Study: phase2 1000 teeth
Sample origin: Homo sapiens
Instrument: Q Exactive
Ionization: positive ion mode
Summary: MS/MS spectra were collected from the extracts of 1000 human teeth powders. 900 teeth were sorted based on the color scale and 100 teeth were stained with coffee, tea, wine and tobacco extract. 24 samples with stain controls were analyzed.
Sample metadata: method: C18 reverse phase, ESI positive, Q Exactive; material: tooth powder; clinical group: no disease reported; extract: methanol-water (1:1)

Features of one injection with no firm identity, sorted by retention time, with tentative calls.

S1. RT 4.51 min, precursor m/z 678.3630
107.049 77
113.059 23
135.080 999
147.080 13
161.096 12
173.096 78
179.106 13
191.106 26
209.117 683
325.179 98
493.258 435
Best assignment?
Tentatively CC(C)(c1ccc(OCC(O)CO)cc1)c1ccc(OCC(O)COc2ccc(C(C)(C)c3ccc(OCC(O)CO)cc3)cc2)cc1 (C39H48O9, [M+NH4]+).
Possible structures for C39H48O9 [M+NH4]+ (probability): 0.56 CC(C)(c1ccc(OCC(O)CO)cc1)c1ccc(OCC(O)COc2ccc(C(C)(C)c3ccc(OCC(O)CO)cc3)cc2)cc1; 0.09 COC(O)COc1ccc(C(C)(C)c2ccc(OCC(O)COc3ccc(C(C)(C)c4ccc(OCC(O)OC)cc4)cc3)cc2)cc1; 0.35 none of these
Fragment ions: 493.258 = C30H37O6+; 325.179 = C21H25O3+; 209.117 = C12H17O3+; 173.096 = C12H13O+; 135.080 = C9H11O+; 107.049 = C7H7O+

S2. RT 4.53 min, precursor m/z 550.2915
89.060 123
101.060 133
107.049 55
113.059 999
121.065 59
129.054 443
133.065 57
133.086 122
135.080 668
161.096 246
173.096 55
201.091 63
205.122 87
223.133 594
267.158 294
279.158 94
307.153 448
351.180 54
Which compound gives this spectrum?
C29H42NO9+; most likely C29H38O9 as [M+NH4]+. No structure assigned. What was isolated is the M+2 isotope of that ion.

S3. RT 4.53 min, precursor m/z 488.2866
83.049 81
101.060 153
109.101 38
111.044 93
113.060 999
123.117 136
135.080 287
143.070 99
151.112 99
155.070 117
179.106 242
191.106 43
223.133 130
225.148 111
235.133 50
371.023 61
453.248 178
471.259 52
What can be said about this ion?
Best ion formula, uncertain: C24H42NO9+. This scan alone may not settle the call.
Possible structures for C24H38O9 [M+NH4]+ (probability): 0.19 C=C(C)C(=O)OCCOCCOCCOCCOCCOCCOCCOc1ccccc1; 0.81 none of these
Fragment ions: 471.259 = C24H39O9+ (loss of NH3); 453.248 = C24H37O8+ (loss of H2O + NH3); 235.133 = C14H19O3+; 225.148 = C13H21O3+; 223.133 = C13H19O3+; 191.106 = C12H15O2+; 179.106 = C11H15O2+; 155.070 = C8H11O3+; 151.112 = C10H15O+; 143.070 = C7H11O3+; 135.080 = C9H11O+; 123.117 = C9H15+; 113.060 = C6H9O2+; 111.044 = C6H7O2+; 101.060 = C5H9O2+; 83.049 = C5H7O+

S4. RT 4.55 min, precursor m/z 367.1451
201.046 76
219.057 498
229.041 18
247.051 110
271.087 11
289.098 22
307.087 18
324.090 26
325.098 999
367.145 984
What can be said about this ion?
Neutral losses: C3H6 to 325.098. Ranked ion formulas (unconfirmed): C22H24O3P+, score 0.51; C23H24ClO2+, score 0.43. The first would be C22H23O3P as [M+H]+. If C22H24O3P+: peaks explained: 325.098 C19H18O3P+, 247.051 C13H12O3P+.

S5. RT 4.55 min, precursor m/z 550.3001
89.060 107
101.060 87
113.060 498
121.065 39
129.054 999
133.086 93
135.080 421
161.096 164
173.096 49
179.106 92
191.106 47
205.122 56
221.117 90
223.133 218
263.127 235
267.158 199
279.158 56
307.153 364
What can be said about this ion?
C29H44NO9+; most likely C29H40O9 as [M+NH4]+. No structure assigned. Likely class: Benzene and substituted derivatives.
Fragment ions: 307.153 = C17H23O5+; 279.158 = C16H23O4+; 267.158 = C15H23O4+; 263.127 = C15H19O4+; 223.133 = C13H19O3+; 221.117 = C13H17O3+; 205.122 = C13H17O2+; 191.106 = C12H15O2+; 179.106 = C11H15O2+; 173.096 = C12H13O+; 161.096 = C11H13O+; 135.080 = C9H11O+; 133.086 = C6H13O3+; 129.054 = C6H9O3+; 113.060 = C6H9O2+; 101.060 = C5H9O2+; 89.060 = C4H9O2+

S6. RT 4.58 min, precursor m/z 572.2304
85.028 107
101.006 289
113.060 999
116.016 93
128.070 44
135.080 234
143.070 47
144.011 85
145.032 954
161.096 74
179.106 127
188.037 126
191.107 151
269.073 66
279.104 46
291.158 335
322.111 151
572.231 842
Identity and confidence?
Fragments with one fitting formula: 135.080 C9H11O+, 113.060 C6H9O2+, 85.028 C4H5O2+.

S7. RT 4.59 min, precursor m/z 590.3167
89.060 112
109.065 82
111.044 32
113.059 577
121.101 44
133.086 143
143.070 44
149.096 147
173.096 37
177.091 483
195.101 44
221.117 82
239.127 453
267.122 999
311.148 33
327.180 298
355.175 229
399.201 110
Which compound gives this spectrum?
C28H48NO12+; most likely C28H44O12 as [M+NH4]+. No structure assigned.
Fragment ions: 399.201 = C20H31O8+; 355.175 = C18H27O7+; 327.180 = C17H27O6+; 267.122 = C14H19O5+; 239.127 = C13H19O4+; 221.117 = C13H17O3+; 195.101 = C11H15O3+; 177.091 = C11H13O2+; 149.096 = C10H13O+; 143.070 = C7H11O3+; 133.086 = C6H13O3+; 121.101 = C9H13+; 113.059 = C6H9O2+; 109.065 = C7H9O+; 89.060 = C4H9O2+

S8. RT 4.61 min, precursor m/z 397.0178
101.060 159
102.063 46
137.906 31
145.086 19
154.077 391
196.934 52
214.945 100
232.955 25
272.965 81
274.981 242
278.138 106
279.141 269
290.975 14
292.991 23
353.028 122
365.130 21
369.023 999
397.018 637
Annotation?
Neutral losses: CO to 369.023, CO2 to 353.028. Fragments with one fitting formula: 101.060 C5H9O2+. Ranked ion formulas (unconfirmed): C19H14BrN2O3+, score 0.31.

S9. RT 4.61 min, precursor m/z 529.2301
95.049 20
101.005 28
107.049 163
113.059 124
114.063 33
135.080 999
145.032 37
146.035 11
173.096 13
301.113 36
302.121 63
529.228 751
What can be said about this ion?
Fragments with one fitting formula: 113.059 C6H9O2+, 107.049 C7H7O+.

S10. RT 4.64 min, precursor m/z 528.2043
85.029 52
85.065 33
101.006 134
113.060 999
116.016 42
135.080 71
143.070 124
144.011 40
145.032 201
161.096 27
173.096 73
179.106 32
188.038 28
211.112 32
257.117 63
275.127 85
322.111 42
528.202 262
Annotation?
Ranked ion formulas (unconfirmed): C28H34NO7S+, score 0.68. The first would be C28H33NO7S as [M+H]+. If C28H34NO7S+: peaks explained: 322.111 C16H20NO4S+, 275.127 C16H19O4+, 257.117 C16H17O3+, 173.096 C12H13O+, 145.032 C6H9O2S+, 143.070 C7H11O3+, 135.080 C9H11O+, 116.016 C4H6NOS+, 113.060 C6H9O2+, 101.006 C4H5OS+, 85.029 C4H5O2+.

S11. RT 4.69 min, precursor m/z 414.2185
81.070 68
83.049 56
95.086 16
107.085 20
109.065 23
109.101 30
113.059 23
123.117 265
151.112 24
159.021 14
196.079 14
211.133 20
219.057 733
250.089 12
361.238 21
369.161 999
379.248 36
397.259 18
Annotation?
Neutral losses: C2H7N to 369.161. Fragments with one fitting formula: 123.117 C9H15+, 83.049 C5H7O+, 81.070 C6H9+. Ranked ion formulas (unconfirmed): C24H33NO3P+, score 0.13.

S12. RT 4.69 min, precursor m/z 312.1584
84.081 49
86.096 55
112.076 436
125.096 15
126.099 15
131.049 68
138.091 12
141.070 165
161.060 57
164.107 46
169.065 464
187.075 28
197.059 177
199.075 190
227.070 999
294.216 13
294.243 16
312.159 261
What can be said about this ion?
[M+H]+ of C19H21NO3, probably Piperettine, O=C(C=CC=CC=Cc1ccc2c(c1)OCO2)N1CCCCC1. Likely class: Benzodioxoles.
Possible structures for C19H21NO3 [M+H]+ (probability): 0.71 Piperettine, O=C(C=CC=CC=Cc1ccc2c(c1)OCO2)N1CCCCC1; 0.29 none of these
Fragment ions: 312.159 = C19H22NO3+ (precursor); 227.070 = C14H11O3+ from *C(=O)C=CC=CC=Cc1ccc2c(c1)OCO2; 199.075 = C13H11O2+ from *C=CC=CC=Cc1ccc2c(c1)OCO2; 197.059 = C13H9O2+; 169.065 = C12H9O+; 164.107 = C10H14NO+ from *C=CC=CC(=O)N1CCCCC1; 161.060 = C10H9O2+; 141.070 = C11H9+; 131.049 = C9H7O+; 112.076 = C6H10NO+ from *C(=O)N1CCCCC1; 86.096 = C5H12N+ from *N1CCCCC1; 84.081 = C5H10N+ tetrahydropyridinium (piperidine type)

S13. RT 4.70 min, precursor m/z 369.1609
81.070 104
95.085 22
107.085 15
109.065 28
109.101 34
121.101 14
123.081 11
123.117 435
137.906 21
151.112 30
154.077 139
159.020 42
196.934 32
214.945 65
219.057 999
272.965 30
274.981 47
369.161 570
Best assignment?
Ranked ion formulas (unconfirmed): C23H26ClO2+, score 0.65. If C23H26ClO2+: fragments: 219.057 C13H12ClO+, 159.020 C7H8ClO2+, 123.117 C9H15+, 81.070 C6H9+.

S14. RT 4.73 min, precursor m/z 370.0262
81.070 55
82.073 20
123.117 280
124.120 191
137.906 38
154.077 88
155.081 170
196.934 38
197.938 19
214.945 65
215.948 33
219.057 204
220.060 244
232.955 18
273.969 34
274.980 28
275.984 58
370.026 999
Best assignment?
Reads as inorganic or metal-containing ion. This scan alone may not settle the call.

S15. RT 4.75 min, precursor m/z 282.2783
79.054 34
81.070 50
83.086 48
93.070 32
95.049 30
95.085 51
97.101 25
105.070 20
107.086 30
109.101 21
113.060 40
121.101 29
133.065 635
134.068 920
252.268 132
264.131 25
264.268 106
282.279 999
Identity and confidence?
Best ion formula, uncertain: C18H36NO+.

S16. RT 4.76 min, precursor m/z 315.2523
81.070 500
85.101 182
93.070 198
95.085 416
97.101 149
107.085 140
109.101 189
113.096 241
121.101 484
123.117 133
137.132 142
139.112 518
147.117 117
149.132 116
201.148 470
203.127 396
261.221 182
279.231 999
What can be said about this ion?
A weak lead: FA 18:1;O2, C18H34O4, [M+H]+.
Fragment ions: 279.231 = C18H31O2+ (loss of 2 H2O); 261.221 = C18H29O+ (loss of 3 H2O); 203.127 = C10H19O4+; 201.148 = C11H21O3+; 149.132 = C11H17+; 147.117 = C11H15+; 139.112 = C9H15O+; 137.132 = C10H17+; 123.117 = C9H15+; 121.101 = C9H13+; 113.096 = C7H13O+; 109.101 = C8H13+; 107.085 = C8H11+; 97.101 = C7H13+; 95.085 = C7H11+; 93.070 = C7H9+; 85.101 = C6H13+; 81.070 = C6H9+

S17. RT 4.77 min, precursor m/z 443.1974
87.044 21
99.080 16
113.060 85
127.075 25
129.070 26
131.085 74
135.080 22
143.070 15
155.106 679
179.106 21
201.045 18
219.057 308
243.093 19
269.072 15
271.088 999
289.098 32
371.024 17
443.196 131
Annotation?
Fragments with one fitting formula: 155.106 C9H15O2+, 131.085 C10H11+, 113.060 C6H9O2+. Ranked ion formulas (unconfirmed): C25H32O5P+, score 0.19.

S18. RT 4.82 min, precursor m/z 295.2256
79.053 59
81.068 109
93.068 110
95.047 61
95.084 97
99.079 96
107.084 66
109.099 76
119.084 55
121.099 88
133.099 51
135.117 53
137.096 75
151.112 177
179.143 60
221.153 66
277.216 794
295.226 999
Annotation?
Ion formula C18H31O3+; adduct and structure open. This scan alone may not settle the call.
Fragment ions: 295.226 = C18H31O3+ (precursor); 277.216 = C18H29O2+ (loss of H2O); 221.153 = C14H21O2+ (loss of C4H10O); 179.143 = C12H19O+; 151.112 = C10H15O+; 137.096 = C9H13O+; 135.117 = C10H15+

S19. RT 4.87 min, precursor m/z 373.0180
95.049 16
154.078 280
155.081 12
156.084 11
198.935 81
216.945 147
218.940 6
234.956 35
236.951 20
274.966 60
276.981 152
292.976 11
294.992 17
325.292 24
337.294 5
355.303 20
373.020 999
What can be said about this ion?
Reads as inorganic or metal-containing ion.

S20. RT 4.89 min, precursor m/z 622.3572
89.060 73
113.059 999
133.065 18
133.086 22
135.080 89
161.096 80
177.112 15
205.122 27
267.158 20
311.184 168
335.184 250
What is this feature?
Best ion formula, uncertain: C33H52NO10+.
Possible structures for C33H48O10 [M+NH4]+ (probability): 0.15 C=C(C)C(=O)OCCOCCOCCOc1ccc(C(C)(C)c2ccc(OCCOCCOCCOCCO)cc2)cc1 (in silico); 0.85 none of these
Fragment ions: 335.184 = C19H27O5+; 311.184 = C17H27O5+; 161.096 = C11H13O+; 135.080 = C9H11O+; 113.059 = C6H9O2+; 89.060 = C4H9O2+

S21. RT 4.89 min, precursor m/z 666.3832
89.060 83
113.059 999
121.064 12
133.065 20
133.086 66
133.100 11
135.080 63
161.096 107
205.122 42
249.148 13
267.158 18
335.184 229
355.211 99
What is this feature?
C35H56NO11+; most likely C35H52O11 as [M+NH4]+. No structure assigned.
Possible structures for C35H52O11 [M+NH4]+ (probability): 0.08 C=C(C)C(=O)OCCOCCOCCOc1ccc(C(C)(C)c2ccc(OCCOCCOCCOCCOCCO)cc2)cc1 (in silico); 0.05 C=C(C)C(=O)OCCOCCOCCOCCOCCOCCOc1ccc(C(C)(C)c2ccc(OCCOCCO)cc2)cc1 (in silico); 0.87 none of these
Fragment ions: 355.211 = C19H31O6+; 335.184 = C19H27O5+; 205.122 = C13H17O2+; 161.096 = C11H13O+; 135.080 = C9H11O+; 133.086 = C6H13O3+; 113.059 = C6H9O2+; 89.060 = C4H9O2+

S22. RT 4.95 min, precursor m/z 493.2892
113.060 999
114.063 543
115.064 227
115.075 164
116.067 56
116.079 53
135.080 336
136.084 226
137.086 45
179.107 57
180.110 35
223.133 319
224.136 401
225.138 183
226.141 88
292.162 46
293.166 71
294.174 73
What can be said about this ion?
Fragments with one fitting formula: 135.080 C9H11O+, 115.075 C6H11O2+, 113.060 C6H9O2+.

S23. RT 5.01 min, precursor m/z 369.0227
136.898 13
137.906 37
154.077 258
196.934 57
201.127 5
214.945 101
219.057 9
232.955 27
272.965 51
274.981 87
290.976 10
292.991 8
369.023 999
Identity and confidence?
Reads as inorganic or metal-containing ion.

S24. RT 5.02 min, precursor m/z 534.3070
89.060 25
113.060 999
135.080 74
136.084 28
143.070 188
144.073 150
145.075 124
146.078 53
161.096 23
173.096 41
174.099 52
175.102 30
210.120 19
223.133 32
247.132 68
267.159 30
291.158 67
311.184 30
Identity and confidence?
Best ion formula, uncertain: C29H44NO8+.
Fragment ions: 291.158 = C17H23O4+; 247.132 = C15H19O3+; 173.096 = C12H13O+; 143.070 = C7H11O3+; 135.080 = C9H11O+; 113.060 = C6H9O2+

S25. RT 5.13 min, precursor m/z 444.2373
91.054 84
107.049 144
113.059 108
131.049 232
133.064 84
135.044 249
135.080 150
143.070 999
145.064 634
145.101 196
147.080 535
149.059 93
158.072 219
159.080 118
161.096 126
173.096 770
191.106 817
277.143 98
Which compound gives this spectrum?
[M+NH4]+ of C25H30O6; a weak lead is C=C(C)C(=O)OCC(O)COc1ccc(C(C)(C)c2ccc(OCC3CO3)cc2)cc1 or something close to it. Likely class: Benzene and substituted derivatives.
Possible structures for C25H30O6 [M+NH4]+ (probability): 0.18 C=C(C)C(=O)OCC(O)COc1ccc(C(C)(C)c2ccc(OCC3CO3)cc2)cc1; 0.82 none of these
Fragment ions: 277.143 = C16H21O4+; 191.106 = C12H15O2+; 173.096 = C12H13O+; 161.096 = C11H13O+; 159.080 = C11H11O+; 158.072 = C11H10O+•; 149.059 = C9H9O2+; 147.080 = C10H11O+; 145.101 = C11H13+; 145.064 = C10H9O+; 143.070 = C7H11O3+; 135.080 = C9H11O+; 135.044 = C8H7O2+; 133.064 = C9H9O+; 131.049 = C9H7O+; 113.059 = C6H9O2+; 107.049 = C7H7O+; 91.054 = C7H7+
